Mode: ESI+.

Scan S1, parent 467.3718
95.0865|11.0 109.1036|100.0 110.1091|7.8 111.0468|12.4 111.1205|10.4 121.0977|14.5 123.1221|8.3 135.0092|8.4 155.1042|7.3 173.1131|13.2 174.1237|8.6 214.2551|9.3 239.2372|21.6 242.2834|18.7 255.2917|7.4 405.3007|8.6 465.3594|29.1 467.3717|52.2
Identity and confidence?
Low-mass fragments fit 95.0865 C7H11+. RT = 8.5 min

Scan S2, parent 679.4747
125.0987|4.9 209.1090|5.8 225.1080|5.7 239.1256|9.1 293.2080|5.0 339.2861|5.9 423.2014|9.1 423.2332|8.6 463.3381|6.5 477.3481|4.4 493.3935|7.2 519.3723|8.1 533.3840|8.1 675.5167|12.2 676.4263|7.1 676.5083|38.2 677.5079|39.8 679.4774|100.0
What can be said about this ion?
No confident match or formula. RT = 8.7 min

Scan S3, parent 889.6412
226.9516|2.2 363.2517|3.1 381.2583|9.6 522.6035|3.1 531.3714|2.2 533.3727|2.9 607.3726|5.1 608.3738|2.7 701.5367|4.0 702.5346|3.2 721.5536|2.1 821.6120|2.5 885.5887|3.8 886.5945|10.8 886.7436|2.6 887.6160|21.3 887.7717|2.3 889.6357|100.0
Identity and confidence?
Best ion formula, uncertain: C49H91N2NaO8P+. Another ion of the same compound would help confirm this. RT = 8.9 min

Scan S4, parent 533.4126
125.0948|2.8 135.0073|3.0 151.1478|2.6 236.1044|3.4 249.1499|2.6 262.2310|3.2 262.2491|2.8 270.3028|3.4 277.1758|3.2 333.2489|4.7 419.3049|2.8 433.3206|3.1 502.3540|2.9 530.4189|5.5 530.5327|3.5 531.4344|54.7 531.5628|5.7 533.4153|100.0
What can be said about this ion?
Best ion formula, uncertain: C31H58NaO5+. This scan alone may not settle the call. RT = 9.0 min

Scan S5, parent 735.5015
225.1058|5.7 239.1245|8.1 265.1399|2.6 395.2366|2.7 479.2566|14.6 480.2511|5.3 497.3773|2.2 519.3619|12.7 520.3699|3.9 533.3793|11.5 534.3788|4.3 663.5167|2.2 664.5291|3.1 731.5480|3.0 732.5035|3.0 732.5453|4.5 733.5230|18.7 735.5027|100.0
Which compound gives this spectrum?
Best ion formula, uncertain: C42H72O8P+. Another ion of the same compound would help confirm this. RT = 9.2 min

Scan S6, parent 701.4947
226.9561|3.9 293.1707|3.3 321.2375|4.5(C18H34NaO3+) 362.2337|3.3 363.2485|4.5(C20H36NaO4+) 377.2661|3.6 419.2836|3.1 615.4645|3.0 631.4928|25.3 632.4994|13.7 633.5057|100.0 634.3873|3.7 634.5078|62.3 635.5010|11.6 673.4801|3.0 698.4932|5.2 698.5379|5.7 699.5328|22.3
Best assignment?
Best ion formula, uncertain: C40H70NaO8+. Another ion of the same compound would help confirm this. Confidence 0.53. RT = 9.2 min

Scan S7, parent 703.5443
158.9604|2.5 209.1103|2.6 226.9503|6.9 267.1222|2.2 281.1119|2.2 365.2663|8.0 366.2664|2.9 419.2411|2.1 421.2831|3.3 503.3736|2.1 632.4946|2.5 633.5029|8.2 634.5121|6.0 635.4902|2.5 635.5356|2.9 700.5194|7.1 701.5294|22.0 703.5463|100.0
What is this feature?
Best ion formula, uncertain: C45H74NaO4+. What was isolated is the M+2 isotope of that ion. RT = 9.4 min

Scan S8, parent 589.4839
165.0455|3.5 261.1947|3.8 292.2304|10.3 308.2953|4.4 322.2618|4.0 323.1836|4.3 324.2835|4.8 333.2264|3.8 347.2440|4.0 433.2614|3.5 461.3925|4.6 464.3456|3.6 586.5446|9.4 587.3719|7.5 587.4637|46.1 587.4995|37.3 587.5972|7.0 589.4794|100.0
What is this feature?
Ion formula C35H66NaO5+; adduct and structure open. This scan alone may not settle the call. RT = 9.5 min

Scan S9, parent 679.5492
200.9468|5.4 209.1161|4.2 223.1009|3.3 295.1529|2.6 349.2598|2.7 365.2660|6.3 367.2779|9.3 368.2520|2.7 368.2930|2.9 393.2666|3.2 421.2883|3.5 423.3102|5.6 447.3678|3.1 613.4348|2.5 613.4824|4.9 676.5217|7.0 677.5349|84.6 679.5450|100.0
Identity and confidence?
Best ion formula, uncertain: C41H75O7+. Another ion of the same compound would help confirm this. RT = 9.5 min

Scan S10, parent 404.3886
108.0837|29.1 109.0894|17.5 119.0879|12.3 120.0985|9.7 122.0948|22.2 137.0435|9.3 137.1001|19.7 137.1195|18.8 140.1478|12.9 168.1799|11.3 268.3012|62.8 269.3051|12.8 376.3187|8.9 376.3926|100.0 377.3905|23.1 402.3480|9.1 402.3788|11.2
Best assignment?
Neutral losses: CO to 376.3926. Candidate ion formulas, none certain: C27H50NO+ 0.61. If right, neutral C27H49NO, [M+H]+. If C27H50NO+: main product ions: 376.3926 C26H50N+, 268.3012 C18H38N+, 122.0948 C8H12N+. RT = 9.9 min

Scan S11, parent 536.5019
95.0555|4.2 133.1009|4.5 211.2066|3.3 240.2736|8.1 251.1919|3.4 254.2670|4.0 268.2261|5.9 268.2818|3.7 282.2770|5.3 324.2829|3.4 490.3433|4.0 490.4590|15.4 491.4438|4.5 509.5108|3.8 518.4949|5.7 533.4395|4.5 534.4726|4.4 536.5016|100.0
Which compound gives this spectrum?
Neutral losses: H2O to 518.4949, C2H7N to 491.4438, C2H6O to 490.4590. RT = 10.3 min

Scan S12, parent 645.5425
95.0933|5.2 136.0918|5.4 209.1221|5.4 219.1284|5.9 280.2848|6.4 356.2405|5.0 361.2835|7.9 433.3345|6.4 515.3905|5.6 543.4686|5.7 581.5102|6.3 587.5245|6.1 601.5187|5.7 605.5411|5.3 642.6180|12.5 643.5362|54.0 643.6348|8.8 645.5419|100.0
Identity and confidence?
Best ion formula, uncertain: C41H73O5+. Another ion of the same compound would help confirm this. RT = 10.4 min

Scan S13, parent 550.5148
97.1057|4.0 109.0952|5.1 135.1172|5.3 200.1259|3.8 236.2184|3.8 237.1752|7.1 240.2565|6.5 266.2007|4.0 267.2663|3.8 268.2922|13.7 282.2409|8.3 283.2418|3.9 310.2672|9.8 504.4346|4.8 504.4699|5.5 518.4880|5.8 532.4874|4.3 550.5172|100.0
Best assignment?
Neutral losses: CH4O to 518.4880, C2H6O to 504.4699. Low-mass fragments fit 135.1172 C10H15+. RT = 10.7 min

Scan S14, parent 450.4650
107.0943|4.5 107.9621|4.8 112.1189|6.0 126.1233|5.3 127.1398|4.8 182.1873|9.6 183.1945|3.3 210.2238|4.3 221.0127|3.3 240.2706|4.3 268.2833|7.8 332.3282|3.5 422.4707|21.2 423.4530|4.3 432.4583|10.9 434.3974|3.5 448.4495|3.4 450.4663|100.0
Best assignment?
Neutral losses: HCN to 423.4530, CO to 422.4707. RT = 10.9 min

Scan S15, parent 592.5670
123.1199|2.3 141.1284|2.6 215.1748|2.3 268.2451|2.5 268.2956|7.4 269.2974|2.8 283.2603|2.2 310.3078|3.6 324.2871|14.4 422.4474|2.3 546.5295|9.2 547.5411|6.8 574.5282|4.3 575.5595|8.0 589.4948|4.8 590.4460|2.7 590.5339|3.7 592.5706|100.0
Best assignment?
Neutral losses: C2H6O to 546.5295. Low-mass fragments fit 141.1284 C9H17O+. RT = 11.8 min

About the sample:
Source given for the study: animalia
MS platform: maXis
Preparation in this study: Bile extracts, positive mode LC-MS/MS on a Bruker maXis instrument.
Material: bile
Method: positive mode LC-MS/MS, maXis
Data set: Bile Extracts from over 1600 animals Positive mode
